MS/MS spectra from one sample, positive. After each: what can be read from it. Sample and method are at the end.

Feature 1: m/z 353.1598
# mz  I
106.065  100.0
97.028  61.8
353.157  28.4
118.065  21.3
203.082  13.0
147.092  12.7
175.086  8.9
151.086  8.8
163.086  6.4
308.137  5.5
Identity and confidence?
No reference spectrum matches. Formula: undetermined. Small ions: 151.086 C8H11N2O+, 147.092 C9H11N2+, 118.065 C8H8N+, 106.065 C7H8N+, 97.028 C5H5O2+. Eluted at 8.8 min.

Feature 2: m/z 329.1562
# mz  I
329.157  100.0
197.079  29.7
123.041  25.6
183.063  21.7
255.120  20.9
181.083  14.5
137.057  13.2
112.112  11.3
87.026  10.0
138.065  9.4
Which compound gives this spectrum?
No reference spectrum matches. Formula: undetermined. Small ions: 112.112 C7H14N+. Eluted at 8.8 min.

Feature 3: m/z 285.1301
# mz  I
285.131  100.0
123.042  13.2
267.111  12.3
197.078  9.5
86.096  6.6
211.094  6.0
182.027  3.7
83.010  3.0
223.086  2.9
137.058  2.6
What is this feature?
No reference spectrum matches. Formula: undetermined. Eluted at 8.8 min.

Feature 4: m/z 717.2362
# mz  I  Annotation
106.065  100.0  C7H8N+
324.137  38.4
174.058  37.6  C7H12NO2S+
191.085  21.3
128.053  19.0  C6H10NS+
201.066  16.6
160.043  16.5  C6H10NO2S+
334.118  12.5
175.087  10.8  C10H11N2O+
307.110  10.7
What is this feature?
Tentatively CC1(C)SC(CN(C(=O)O)C(=O)C(NC(=O)C(NC(=O)C(N)c2ccccc2)C2NC(C(=O)O)C(C)(C)S2)c2ccccc2)NC1C(=O)O or a related isomer (C32H40N6O9S2, [M+H]+). Likely class: Carboxylic acids and derivatives. Estimated probability 0.51. Eluted at 8.9 min.
Structure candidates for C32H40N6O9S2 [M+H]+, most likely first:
40% CC1(C)SC(CN(C(=O)O)C(=O)C(NC(=O)C(NC(=O)C(N)c2ccccc2)C2NC(C(=O)O)C(C)(C)S2)c2ccccc2)NC1C(=O)O
16% CC1(C)SC(C(NC(=O)C(NC(=O)C(NC(=O)C(N)c2ccccc2)C2NC(C(=O)O)C(C)(C)S2)c2ccccc2)C(=O)O)NC1C(=O)O
44% not listed

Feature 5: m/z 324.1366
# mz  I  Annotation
106.065  100.0  C7H8N+
324.137  45.2  C15H22N3O3S+ (precursor)
307.110  37.1  C15H19N2O3S+ (NH3 lost)
160.043  33.6  C6H10NO2S+
174.058  30.8  C7H12NO2S+
128.053  26.3  C6H10NS+
175.087  26.3  C10H11N2O+
147.092  25.9  C9H11N2+
189.069  23.1  C7H13N2O2S+
279.116  15.9  C14H19N2O2S+ (CH3NO lost)
Best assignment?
Tentatively CC1(C)SC(CNC(=O)C(N)c2ccccc2)NC1C(=O)O or a related isomer (C15H21N3O3S, [M+H]+). Likely class: Carboxylic acids and derivatives. Estimated probability 0.52. Eluted at 8.9 min.
Structure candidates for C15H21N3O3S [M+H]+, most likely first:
41% CC1(C)SC(CNC(=O)C(N)c2ccccc2)NC1C(=O)O
59% not listed

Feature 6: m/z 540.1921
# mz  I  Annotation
106.065  100.0  C7H8N+
174.058  46.6  C7H12NO2S+
217.064  29.3
191.084  29.2  C7H15N2O2S+
128.053  28.1  C6H10NS+
200.037  24.7  C8H10NO3S+
160.043  22.6  C6H10NO2S+
381.159  22.2
350.117  21.8
163.087  16.4  C9H11N2O+
Best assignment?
Likely formula C26H29N5O6S ([M+H]+, ion C26H30N5O6S+). A better scan would help confirm this. Estimated probability 0.85. Eluted at 8.9 min.

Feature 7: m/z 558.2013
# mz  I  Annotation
106.065  100.0  C7H8N+
209.092  33.3  C10H13N2O3+
164.071  16.2  C9H10NO2+
192.065  15.3  C10H10NO3+
160.043  13.6  C6H10NO2S+
333.090  11.4
174.058  9.5  C7H12NO2S+
324.136  9.3
118.065  8.7  C8H8N+
191.083  7.9
What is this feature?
Likely formula C26H31N5O7S ([M+H]+, ion C26H32N5O7S+). Estimated probability 0.86. Eluted at 9.0 min.
Structure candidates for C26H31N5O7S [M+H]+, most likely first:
20% CC1(C)SC(C(NC(=O)C(N)c2ccccc2)C(=O)NC(C(=O)NCC(=O)O)c2ccccc2)NC1C(=O)O (in silico)
80% not listed

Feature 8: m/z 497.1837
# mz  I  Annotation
324.134  100.0  C18H18N3O3+
106.065  79.5  C7H8N+
278.128  39.0  C17H16N3O+
279.112  36.4
306.123  35.8  C18H16N3O2+
128.053  33.4  C6H10NS+
222.092  30.0
190.097  28.7  C10H12N3O+
230.092  23.5  C12H12N3O2+
118.065  23.0  C8H8N+
Identity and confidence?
Tentative composition C25H29N4O5S+. Estimated probability 0.63. Eluted at 9.0 min.

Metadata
Species: Penicillium
Mass spectrometer: Q Exactive
Preparation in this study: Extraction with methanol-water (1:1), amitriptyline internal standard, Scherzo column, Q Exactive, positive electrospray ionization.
Material: fungal Filtrate
Method: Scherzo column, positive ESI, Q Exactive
Extract: methanol-water (1:1)
Study: Tomato Endophyte Positive Mode
